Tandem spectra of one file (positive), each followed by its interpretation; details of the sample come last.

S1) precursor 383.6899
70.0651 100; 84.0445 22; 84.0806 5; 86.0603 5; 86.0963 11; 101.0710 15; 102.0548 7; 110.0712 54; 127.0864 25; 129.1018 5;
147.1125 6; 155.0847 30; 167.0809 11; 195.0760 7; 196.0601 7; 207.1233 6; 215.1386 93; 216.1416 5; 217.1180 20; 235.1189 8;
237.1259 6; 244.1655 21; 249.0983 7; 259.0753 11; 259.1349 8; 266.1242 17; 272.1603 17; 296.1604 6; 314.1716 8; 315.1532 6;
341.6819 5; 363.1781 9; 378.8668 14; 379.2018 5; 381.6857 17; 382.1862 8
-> By mass alone: 147.1125 C6H15N2O2+, 110.0712 C5H8N3+, 102.0548 C4H8NO2+, 101.0710 C4H9N2O+, 86.0963 C5H12N+, 86.0603 C4H8NO+, 84.0445 C4H6NO+, 70.0651 C4H8N+. Often a marker: 110.0712 (histidine immonium), 84.0445 (glutamate or glutamine fragment), 70.0651 (proline immonium); isomers are possible. Retention time: 3.0 min.

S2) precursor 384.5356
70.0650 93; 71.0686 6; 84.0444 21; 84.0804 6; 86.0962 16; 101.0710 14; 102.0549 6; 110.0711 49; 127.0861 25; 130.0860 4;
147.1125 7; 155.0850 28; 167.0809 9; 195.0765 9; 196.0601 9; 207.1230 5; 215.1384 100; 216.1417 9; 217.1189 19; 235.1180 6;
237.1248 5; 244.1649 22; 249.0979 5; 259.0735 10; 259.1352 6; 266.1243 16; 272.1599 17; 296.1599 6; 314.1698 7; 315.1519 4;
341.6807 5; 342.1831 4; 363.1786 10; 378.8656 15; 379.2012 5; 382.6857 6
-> By mass alone: 155.0850 C12H11+, 147.1125 C6H15N2O2+, 110.0711 C5H8N3+, 102.0549 C4H8NO2+, 101.0710 C4H9N2O+, 86.0962 C5H12N+, 84.0804 C5H10N+, 84.0444 C4H6NO+, 70.0650 C4H8N+. Often a marker: 110.0711 (histidine immonium), 86.0962 (leucine or isoleucine immonium), 84.0444 (glutamate or glutamine fragment); isomers are possible. Retention time: 3.0 min.

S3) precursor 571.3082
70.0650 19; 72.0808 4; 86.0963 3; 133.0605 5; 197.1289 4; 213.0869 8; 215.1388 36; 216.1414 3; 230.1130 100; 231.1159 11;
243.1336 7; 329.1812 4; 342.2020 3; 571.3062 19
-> By mass alone: 70.0650 C4H8N+. Often a marker: 70.0650 (proline immonium); isomers are possible. Retention time: 3.1 min.

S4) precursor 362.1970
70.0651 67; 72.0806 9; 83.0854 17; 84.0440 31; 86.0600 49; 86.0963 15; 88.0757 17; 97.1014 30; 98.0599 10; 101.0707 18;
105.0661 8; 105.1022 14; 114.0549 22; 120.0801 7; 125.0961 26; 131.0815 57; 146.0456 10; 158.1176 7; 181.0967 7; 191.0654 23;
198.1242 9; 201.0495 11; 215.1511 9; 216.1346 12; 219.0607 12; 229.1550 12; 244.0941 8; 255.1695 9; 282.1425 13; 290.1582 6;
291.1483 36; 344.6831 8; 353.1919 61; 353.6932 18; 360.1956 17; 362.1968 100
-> By mass alone: 158.1176 C8H16NO2+, 131.0815 C5H11N2O2+, 125.0961 C8H13O+, 120.0801 C8H10N+, 114.0549 C5H8NO2+, 105.1022 C4H13N2O+, 105.0661 C3H9N2O2+, 101.0707 C4H9N2O+, 97.1014 C7H13+, 88.0757 C4H10NO+, 86.0963 C5H12N+, 86.0600 C4H8NO+, 84.0440 C4H6NO+, 83.0854 C6H11+, 72.0806 C4H10N+, 70.0651 C4H8N+. Often a marker: 86.0963 (leucine or isoleucine immonium), 84.0440 (glutamate or glutamine fragment), 70.0651 (proline immonium); isomers are possible. Retention time: 3.4 min.

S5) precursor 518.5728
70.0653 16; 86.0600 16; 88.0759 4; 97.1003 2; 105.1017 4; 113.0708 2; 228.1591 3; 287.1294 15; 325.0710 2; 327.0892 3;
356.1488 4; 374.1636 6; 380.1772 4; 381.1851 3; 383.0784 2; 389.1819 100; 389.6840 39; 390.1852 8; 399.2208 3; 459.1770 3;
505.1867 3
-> By mass alone: 86.0600 C4H8NO+, 70.0653 C4H8N+. Often a marker: 70.0653 (proline immonium); isomers are possible. Retention time: 3.6 min.

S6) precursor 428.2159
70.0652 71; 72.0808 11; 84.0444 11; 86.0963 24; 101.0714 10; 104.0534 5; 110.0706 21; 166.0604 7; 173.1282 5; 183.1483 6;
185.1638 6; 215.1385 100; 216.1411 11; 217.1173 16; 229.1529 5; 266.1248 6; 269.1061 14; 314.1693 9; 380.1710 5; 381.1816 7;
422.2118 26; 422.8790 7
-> By mass alone: 110.0706 C5H8N3+, 101.0714 C4H9N2O+, 86.0963 C5H12N+, 84.0444 C4H6NO+, 72.0808 C4H10N+, 70.0652 C4H8N+. Often a marker: 110.0706 (histidine immonium), 86.0963 (leucine or isoleucine immonium), 70.0652 (proline immonium); isomers are possible. Retention time: 3.8 min.

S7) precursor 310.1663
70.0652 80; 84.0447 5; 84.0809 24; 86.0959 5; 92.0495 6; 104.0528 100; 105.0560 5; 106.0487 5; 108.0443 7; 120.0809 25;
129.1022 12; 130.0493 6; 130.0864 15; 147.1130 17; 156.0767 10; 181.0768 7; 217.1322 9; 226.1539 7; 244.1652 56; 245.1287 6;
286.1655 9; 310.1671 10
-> By mass alone: 130.0864 C6H12NO2+, 130.0493 C5H8NO3+, 120.0809 C8H10N+, 92.0495 C6H6N+, 84.0809 C5H10N+, 70.0652 C4H8N+. Often a marker: 120.0809 (phenylalanine immonium), 84.0809 (lysine or pipecolate immonium), 70.0652 (proline immonium); isomers are possible. Retention time: 4.1 min.

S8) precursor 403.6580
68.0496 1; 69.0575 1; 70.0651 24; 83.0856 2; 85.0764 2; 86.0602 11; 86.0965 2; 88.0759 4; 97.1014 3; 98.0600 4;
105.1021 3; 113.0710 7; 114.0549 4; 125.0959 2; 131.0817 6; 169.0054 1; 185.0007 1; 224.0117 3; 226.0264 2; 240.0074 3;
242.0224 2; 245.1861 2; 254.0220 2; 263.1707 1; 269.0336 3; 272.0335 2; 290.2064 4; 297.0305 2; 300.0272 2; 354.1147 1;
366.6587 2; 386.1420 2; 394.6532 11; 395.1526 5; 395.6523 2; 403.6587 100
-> By mass alone: 131.0817 C5H11N2O2+, 114.0549 C5H8NO2+, 113.0710 C5H9N2O+, 105.1021 C4H13N2O+, 97.1014 C7H13+, 88.0759 C4H10NO+, 86.0965 C5H12N+, 86.0602 C4H8NO+, 85.0764 C4H9N2+, 83.0856 C6H11+, 70.0651 C4H8N+, 68.0496 C4H6N+. Often a marker: 70.0651 (proline immonium); isomers are possible. Retention time: 4.2 min.

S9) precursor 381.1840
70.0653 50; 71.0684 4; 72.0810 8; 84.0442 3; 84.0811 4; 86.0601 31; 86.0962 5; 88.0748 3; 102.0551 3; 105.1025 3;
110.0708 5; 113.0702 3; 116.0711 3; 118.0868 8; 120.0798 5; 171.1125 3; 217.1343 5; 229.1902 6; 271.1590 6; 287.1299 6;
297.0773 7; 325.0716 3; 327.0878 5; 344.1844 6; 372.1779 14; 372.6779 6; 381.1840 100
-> Formula candidates: C19H29N2O4S+ 0.10. By mass alone: 118.0868 C5H12NO2+, 116.0711 C5H10NO2+, 113.0702 C5H9N2O+, 110.0708 C5H8N3+, 105.1025 C4H13N2O+, 102.0551 C4H8NO2+, 86.0962 C5H12N+, 86.0601 C4H8NO+, 84.0811 C5H10N+, 84.0442 C4H6NO+, 72.0810 C4H10N+, 70.0653 C4H8N+. Often a marker: 70.0653 (proline immonium); isomers are possible. Retention time: 4.6 min.

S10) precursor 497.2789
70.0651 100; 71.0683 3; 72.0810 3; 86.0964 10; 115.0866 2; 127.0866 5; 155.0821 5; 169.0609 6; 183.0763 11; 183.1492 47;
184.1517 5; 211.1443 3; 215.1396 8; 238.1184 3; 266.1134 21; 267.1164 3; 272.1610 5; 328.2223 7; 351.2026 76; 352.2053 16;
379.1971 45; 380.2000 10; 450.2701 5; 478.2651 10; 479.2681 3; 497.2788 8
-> Ion C23H38N5O7+, likely [M+H]+ of C23H37N5O7; structure open. The selected precursor is its M+1 isotope peak. (p = 0.83). Retention time: 4.8 min.

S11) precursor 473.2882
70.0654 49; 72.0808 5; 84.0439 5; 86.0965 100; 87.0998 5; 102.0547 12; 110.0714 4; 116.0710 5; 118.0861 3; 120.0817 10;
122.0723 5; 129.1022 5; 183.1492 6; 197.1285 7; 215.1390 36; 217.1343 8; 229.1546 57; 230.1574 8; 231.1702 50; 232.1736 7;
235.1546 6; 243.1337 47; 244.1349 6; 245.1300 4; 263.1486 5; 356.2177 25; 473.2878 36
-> By mass alone: 102.0547 C4H8NO2+, 86.0965 C5H12N+, 84.0439 C4H6NO+, 72.0808 C4H10N+, 70.0654 C4H8N+. Often a marker: 86.0965 (leucine or isoleucine immonium), 70.0654 (proline immonium); isomers are possible. Retention time: 5.0 min.

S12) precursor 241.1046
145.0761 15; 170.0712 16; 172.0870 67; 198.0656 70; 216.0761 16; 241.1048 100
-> By mass alone: 145.0761 C9H9N2+. Retention time: 5.4 min.

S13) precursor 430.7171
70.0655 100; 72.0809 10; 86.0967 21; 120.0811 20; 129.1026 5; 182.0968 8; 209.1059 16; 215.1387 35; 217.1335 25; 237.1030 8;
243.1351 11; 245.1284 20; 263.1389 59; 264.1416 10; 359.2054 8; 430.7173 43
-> By mass alone: 129.1026 C6H13N2O+, 120.0811 C8H10N+, 86.0967 C5H12N+, 72.0809 C4H10N+, 70.0655 C4H8N+. Often a marker: 120.0811 (phenylalanine immonium), 86.0967 (leucine or isoleucine immonium), 70.0655 (proline immonium); isomers are possible. Retention time: 5.4 min.

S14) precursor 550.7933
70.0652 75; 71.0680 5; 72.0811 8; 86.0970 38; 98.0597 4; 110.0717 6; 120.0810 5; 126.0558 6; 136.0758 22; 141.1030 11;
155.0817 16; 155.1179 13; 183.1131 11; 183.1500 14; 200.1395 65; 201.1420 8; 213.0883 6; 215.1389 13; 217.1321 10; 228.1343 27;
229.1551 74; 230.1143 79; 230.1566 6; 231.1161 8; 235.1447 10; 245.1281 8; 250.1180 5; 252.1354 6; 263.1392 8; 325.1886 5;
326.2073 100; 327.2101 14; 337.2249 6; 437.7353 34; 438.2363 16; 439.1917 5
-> By mass alone: 155.1179 C8H15N2O+, 155.0817 C7H11N2O2+, 141.1030 C7H13N2O+, 136.0758 C8H10NO+, 126.0558 C6H8NO2+, 120.0810 C8H10N+, 86.0970 C5H12N+, 72.0811 C4H10N+, 70.0652 C4H8N+. Often a marker: 136.0758 (tyrosine immonium), 86.0970 (leucine or isoleucine immonium), 70.0652 (proline immonium); isomers are possible. Retention time: 5.5 min.

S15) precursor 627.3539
70.0654 53 C4H8N+; 72.0808 8 C4H10N+; 86.0965 5 C5H12N+; 120.0808 14 C8H10N+; 127.0869 14 C6H11N2O+; 155.0813 43 C7H11N2O2+; 171.1483 6; 183.1490 16 C10H19N2O+; 195.1121 4; 199.1446 6 C10H19N2O2+;
215.1385 6 C10H19N2O3+; 217.1331 36 C13H17N2O+; 227.1032 5; 229.1548 98 C11H21N2O3+; 230.1142 6 C9H16N3O4+; 230.1580 9; 245.1294 18 C14H17N2O2+; 246.1819 5 C11H24N3O3+; 252.1341 5 C12H18N3O3+; 286.1759 39 C13H24N3O4+;
287.1812 4; 337.2219 4; 383.2295 23 C18H31N4O5+; 384.2306 4; 527.7985 24; 528.2998 19; 528.8015 9; 627.3493 100 precursor
-> [M+H]+ of C32H46N6O7; probably Isoleucine, L-prolyl-phenylalanyl-prolylglycyl-prolyl-, CCC(C)C(NC(=O)C1CCCN1C(=O)CNC(=O)C1CCCN1C(=O)C(Cc1ccccc1)NC(=O)C1CCCN1)C(=O)O or a near isomer. Likely class: Polypeptides. (p = 0.72). Retention time: 6.0 min.
Structure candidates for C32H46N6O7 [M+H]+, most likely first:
Isoleucine, L-prolyl-phenylalanyl-prolylglycyl-prolyl-, CCC(C)C(NC(=O)C1CCCN1C(=O)CNC(=O)C1CCCN1C(=O)C(Cc1ccccc1)NC(=O)C1CCCN1)C(=O)O, p=72%
something else, p=28%

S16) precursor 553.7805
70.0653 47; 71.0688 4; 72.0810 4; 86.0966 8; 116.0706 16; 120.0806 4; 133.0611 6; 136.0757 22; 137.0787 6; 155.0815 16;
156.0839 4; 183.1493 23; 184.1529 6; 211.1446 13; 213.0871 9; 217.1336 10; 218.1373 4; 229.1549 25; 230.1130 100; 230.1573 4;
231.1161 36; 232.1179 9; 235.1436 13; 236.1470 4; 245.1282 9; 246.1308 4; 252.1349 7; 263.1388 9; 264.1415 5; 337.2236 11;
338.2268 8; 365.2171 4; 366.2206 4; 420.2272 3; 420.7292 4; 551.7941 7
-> By mass alone: 155.0815 C7H11N2O2+, 136.0757 C8H10NO+, 116.0706 C5H10NO2+, 86.0966 C5H12N+, 70.0653 C4H8N+. Often a marker: 136.0757 (tyrosine immonium), 70.0653 (proline immonium); isomers are possible. Retention time: 6.3 min.

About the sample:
Sample origin: Burkholderia cenocepacia
Instrument: impact II
Run details: medium: M9 minimal medium; extract: C18 SPE; method: positive mode, impact II; strain: J2315; genotype: wild type
Data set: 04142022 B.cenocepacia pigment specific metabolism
